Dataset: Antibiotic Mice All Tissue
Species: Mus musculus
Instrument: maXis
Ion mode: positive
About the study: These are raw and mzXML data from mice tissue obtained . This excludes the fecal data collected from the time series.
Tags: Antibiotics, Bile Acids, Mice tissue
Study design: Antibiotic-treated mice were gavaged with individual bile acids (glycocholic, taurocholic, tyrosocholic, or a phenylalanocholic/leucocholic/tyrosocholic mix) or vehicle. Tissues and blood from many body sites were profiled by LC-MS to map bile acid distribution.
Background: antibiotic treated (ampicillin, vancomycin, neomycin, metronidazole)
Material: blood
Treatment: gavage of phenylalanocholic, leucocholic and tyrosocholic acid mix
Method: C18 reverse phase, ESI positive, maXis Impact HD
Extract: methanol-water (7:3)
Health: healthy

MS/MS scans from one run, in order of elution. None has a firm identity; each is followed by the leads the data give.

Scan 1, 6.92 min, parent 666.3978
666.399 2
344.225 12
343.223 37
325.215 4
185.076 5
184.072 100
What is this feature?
A weak lead: PC 24:2;O3, C32H60NO11P, [M+H]+.

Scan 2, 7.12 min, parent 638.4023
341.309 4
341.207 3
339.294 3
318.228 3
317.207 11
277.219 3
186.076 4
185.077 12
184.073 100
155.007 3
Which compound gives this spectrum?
Tentative composition C31H61NO10P+. Another ion of the same compound would help confirm this.

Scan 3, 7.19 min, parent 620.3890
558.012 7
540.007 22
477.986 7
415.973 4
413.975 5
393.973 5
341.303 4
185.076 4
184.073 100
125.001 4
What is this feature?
Tentative composition C31H59NO9P+.

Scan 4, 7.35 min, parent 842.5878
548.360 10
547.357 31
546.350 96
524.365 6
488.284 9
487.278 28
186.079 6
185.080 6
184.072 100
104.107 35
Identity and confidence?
Tentative composition C46H85NO10P+. A better scan would help confirm this.

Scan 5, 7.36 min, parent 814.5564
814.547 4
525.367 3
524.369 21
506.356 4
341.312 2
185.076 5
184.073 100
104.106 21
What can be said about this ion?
Tentative composition C44H81NO10P+. Likely class: Glycerophospholipids.
Structure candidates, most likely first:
  p-isopgf2-pc, CCCCCCCCCCCCCCCC(=O)OCC(COP(=O)([O-])OCC[N+](C)(C)C)OC(=O)CCCC=CCC1C(O)CC(O)C1C=CC(O)CCCCC as [M+H-H2O]+ (0.07)
  CCCCCCCCCCCCCCC=COCC(COP(=O)([O-])OCC[N+](C)(C)C)OC(=O)CCCC=CCC1C(=O)CC(O)C1C=CC(O)CCCCC as [M+H]+ (0.04)
  CCC=CCC(O)C=CC1C2CC(OO2)C1CC=CCCCC(=O)OC(COCCCCCCCCCCCCCCCC)COP(=O)([O-])OCC[N+](C)(C)C as [M+H]+ (0.04)
  CCCCCCCCCCCCCCC=COCC(COP(=O)([O-])OCC[N+](C)(C)C)OC(=O)CCCC=CCC1C(O)CC(=O)C1C=CC(O)CCCCC as [M+H]+ (0.03)
  something else (0.82)

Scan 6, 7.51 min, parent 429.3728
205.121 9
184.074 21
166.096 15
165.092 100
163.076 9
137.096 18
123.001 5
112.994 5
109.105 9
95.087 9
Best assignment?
Tentative composition C29H49O2+. A better scan would help confirm this.

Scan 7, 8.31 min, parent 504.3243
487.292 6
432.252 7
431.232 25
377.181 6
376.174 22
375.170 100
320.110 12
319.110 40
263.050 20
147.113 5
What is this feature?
Fragments: 375.170 C21H28O4P+, 319.110 C17H20O4P+. Tentative composition C29H47NO4P+.
Structure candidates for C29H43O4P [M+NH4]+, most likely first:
  CC(C)(C)c1cc2c(c(C(C)(C)C)c1)OP(=O)(O)Oc1c(cc(C(C)(C)C)cc1C(C)(C)C)C2 (0.49)
  something else (0.51)

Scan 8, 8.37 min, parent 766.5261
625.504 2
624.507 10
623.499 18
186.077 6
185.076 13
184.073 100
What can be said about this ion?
A weak lead: PE 38:6, C43H74NO8P, [M+H]+. What was isolated is the M+2 isotope of that ion.

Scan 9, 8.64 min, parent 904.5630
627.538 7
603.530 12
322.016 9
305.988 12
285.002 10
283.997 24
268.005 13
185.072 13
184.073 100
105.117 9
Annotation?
Tentative composition C50H83NO11P+. A better scan would help confirm this.

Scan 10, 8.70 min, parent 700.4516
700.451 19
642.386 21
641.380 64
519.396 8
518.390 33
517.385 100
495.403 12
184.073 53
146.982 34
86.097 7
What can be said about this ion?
Likely formula C35H68NO9P ([M+Na]+, ion C35H68NNaO9P+). Likely class: Glycerophospholipids.

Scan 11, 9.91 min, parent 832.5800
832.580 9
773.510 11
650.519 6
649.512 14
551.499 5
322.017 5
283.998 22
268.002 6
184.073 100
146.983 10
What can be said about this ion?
Likely formula C48H82NO8P ([M+H]+, ion C48H83NO8P+). Likely class: Glycerophospholipids.

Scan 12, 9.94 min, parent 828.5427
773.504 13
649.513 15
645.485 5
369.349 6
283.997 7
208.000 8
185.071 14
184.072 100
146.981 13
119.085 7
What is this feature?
Tentative composition C46H80NNaO8P+. A better scan would help confirm this.

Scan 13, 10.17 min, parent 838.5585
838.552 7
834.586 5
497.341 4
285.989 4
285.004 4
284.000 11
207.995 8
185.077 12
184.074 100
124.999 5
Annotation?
Tentatively PC(MonoMe(11,3)/MonoMe(11,3)), CCCc1cc(C)c(CCCCCCCCCCC(=O)OCC(COP(=O)(O)OCC[N+](C)(C)C)OC(=O)CCCCCCCCCCc2oc(CCC)cc2C)o1 or a related isomer (C46H81NO10P, [M]+). Likely class: Glycerophospholipids.

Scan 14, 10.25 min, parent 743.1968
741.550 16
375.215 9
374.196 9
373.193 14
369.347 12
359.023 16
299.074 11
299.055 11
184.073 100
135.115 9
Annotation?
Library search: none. No confident formula.

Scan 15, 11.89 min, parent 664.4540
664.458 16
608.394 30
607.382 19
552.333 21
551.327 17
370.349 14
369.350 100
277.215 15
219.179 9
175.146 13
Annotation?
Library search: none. No confident formula. Mass differences fit C4H8 to 608.394.

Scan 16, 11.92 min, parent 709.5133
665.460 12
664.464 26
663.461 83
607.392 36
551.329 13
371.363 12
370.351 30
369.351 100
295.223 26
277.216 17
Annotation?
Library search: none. No confident formula.

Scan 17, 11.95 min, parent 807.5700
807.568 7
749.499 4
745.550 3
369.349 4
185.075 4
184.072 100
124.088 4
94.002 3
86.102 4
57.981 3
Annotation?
Probably PC 38:6, C46H80NO8P, as [M+H]+. What was isolated is the M+1 isotope of that ion.

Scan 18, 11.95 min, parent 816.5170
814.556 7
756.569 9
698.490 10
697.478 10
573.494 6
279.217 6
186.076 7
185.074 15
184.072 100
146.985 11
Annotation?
Fragments: 697.478 C39H70O8P+, 146.985 C4H4O4P+. Probably PC 38:9;O, C46H74NO9P, as [M+H]+.

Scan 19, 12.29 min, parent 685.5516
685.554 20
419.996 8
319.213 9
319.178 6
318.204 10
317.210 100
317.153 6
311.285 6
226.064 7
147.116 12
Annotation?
Likely formula C45H74O3 ([M+Na]+, ion C45H74NaO3+). Likely class: Steroids and steroid derivatives.

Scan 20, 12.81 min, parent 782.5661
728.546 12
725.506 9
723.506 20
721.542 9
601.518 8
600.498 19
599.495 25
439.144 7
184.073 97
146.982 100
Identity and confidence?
Main product ions: 725.506 C39H75NaO8P+, 600.498 C36H67NNaO4+, 146.982 C2H5NaO4P+. Tentative composition C42H82NNaO8P+. Likely class: Glycerophospholipids.

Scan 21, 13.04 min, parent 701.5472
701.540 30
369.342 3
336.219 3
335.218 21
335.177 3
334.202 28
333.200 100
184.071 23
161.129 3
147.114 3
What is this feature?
Assigned ions: 335.218 C18H32NaO4+, 333.200 C18H30NaO4+. Likely formula C45H74O4 ([M+Na]+, ion C45H74NaO4+). Likely class: Steroids and steroid derivatives.

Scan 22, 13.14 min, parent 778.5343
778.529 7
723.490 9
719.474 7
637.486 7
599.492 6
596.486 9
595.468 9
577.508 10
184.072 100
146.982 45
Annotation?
Probably PC 36:6, C44H76NO8P, as [M+H]+. A better scan would help confirm this.

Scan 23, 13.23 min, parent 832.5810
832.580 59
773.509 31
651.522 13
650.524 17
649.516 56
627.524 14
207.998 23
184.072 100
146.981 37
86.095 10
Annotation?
Tentative composition C46H84NNaO8P+. Likely class: Glycerophospholipids.
